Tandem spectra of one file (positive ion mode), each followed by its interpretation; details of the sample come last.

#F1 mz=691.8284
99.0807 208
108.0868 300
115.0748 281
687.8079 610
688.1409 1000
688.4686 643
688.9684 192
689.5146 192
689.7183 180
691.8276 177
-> By mass alone: 99.0807 C6H11O+. Retention time: 597 s.

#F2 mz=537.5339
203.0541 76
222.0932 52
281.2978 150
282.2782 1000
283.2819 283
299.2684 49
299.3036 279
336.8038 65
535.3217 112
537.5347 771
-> Ion formula probably C34H69N2O2+. This scan alone may not settle the call. Retention time: 621 s.
Structure candidates for C34H68N2O2 [M+H]+, most likely first: N-[2-(hexadecanoylamino)ethyl]hexadecanamide, CCCCCCCCCCCCCCCC(=O)NCCNC(=O)CCCCCCCCCCCCCCC 33% | 2-hexyl-N-[2-(2-hexyldecanoylamino)ethyl]decanamide, CCCCCCCCC(CCCCCC)C(=O)NCCNC(=O)C(CCCCCC)CCCCCCCC 5% | other 62%
Annotated peaks: 282.2782: C18H36NO+ | 299.2684: C17H35N2O2+ | 537.5347: C34H69N2O2+ precursor

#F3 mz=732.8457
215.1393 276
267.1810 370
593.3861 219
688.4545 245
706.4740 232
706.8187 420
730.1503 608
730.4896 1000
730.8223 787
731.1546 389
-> No annotation. Retention time: 602 s.

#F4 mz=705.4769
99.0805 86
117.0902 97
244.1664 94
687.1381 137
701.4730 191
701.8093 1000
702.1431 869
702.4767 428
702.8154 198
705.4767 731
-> By mass alone: 99.0805 C6H11O+. Retention time: 593 s.

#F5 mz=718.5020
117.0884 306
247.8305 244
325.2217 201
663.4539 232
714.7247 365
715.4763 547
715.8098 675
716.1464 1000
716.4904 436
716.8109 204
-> Ion formula probably C38H73NO9P+. Retention time: 608 s.

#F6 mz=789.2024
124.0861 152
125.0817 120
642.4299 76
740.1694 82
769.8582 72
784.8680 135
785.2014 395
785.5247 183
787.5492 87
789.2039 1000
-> By mass alone: 125.0817 C5H9N4+, 124.0861 C6H10N3+. Retention time: 605 s.

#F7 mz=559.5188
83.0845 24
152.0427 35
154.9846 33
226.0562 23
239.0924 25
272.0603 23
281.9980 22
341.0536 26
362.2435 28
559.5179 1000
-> Ion formula probably C34H68N2NaO2+. Another ion of the same compound would help confirm this. Retention time: 618 s.

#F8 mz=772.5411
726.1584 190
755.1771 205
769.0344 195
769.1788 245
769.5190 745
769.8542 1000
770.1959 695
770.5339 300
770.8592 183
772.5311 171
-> No confident match or formula. Retention time: 615 s.

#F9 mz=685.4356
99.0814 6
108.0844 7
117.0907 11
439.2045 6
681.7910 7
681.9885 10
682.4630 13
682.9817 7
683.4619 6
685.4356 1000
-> Ion formula C42H63NaO4P+; adduct and structure open. Another ion of the same compound would help confirm this. Retention time: 603 s.

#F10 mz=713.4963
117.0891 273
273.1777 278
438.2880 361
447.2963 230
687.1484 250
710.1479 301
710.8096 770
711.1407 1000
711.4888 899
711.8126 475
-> No annotation. Retention time: 586 s.

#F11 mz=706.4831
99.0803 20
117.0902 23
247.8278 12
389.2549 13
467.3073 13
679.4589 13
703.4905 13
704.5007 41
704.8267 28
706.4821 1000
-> By mass alone: 99.0803 C6H11O+. Retention time: 598 s.

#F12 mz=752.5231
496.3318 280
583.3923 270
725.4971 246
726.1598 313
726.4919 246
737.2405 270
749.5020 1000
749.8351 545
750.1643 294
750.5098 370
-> Ion formula probably C42H75NO8P+. This scan alone may not settle the call. Retention time: 617 s.

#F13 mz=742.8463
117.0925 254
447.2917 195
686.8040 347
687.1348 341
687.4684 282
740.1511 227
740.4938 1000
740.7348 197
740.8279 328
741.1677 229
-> Not annotated. Retention time: 581 s.

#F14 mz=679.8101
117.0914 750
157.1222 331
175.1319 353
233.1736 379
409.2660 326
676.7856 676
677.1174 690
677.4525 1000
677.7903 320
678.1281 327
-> By mass alone: 157.1222 C9H17O2+, 117.0914 C6H13O2+. Retention time: 581 s.

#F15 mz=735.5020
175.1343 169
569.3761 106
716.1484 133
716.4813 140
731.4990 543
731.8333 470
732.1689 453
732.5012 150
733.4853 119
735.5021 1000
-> Ion formula probably C42H71O10+. This scan alone may not settle the call. Retention time: 581 s.

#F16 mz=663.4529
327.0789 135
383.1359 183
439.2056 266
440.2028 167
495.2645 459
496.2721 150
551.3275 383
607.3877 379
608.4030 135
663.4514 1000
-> Likely Tris(2,4-di-tert-butylphenyl)phosphate, CC(C)(C)c1ccc(OP(=O)(Oc2ccc(C(C)(C)C)cc2C(C)(C)C)Oc2ccc(C(C)(C)C)cc2C(C)(C)C)c(C(C)(C)C)c1 (C42H63O4P, [M+H]+). Likely class: Organic phosphoric acids and derivatives. Retention time: 603 s.
Structure candidates for C42H63O4P [M+H]+, most likely first: Tris(2,4-di-tert-butylphenyl)phosphate, CC(C)(C)c1ccc(OP(=O)(Oc2ccc(C(C)(C)C)cc2C(C)(C)C)Oc2ccc(C(C)(C)C)cc2C(C)(C)C)c(C(C)(C)C)c1 80% | other 20%
Annotated peaks: 495.2645: C30H40O4P+ | 496.2721: C30H41O4P+• | 551.3275: C34H48O4P+ | 607.3877: C38H56O4P+ | 663.4514: C42H64O4P+ precursor

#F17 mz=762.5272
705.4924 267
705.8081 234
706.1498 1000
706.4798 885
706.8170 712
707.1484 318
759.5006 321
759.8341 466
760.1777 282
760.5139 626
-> Ion formula probably C40H77NO10P+. This scan alone may not settle the call. Retention time: 598 s.
